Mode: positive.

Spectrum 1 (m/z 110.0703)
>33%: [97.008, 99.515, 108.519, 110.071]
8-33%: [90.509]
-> Ion formula probably C5H8N3+. A better scan would help confirm this. Elutes at 9.5 min.

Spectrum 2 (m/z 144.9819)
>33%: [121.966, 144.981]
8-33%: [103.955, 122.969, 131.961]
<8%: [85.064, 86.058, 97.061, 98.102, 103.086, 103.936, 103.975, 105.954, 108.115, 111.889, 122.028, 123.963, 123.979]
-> Likely inorganic or metal-containing ion. Confidence 0.80. Elutes at 9.5 min.

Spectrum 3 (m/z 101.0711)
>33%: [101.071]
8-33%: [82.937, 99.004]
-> Ion formula probably C4H9N2O+. Elutes at 9.5 min.

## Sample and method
Species: Homo sapiens
MS platform: maXis
Treatment: personal products before study
Method: C18 positive ESI, maXis Q-TOF
Material: skin swab, Face
Clinical group: healthy
Time: week 0
Study: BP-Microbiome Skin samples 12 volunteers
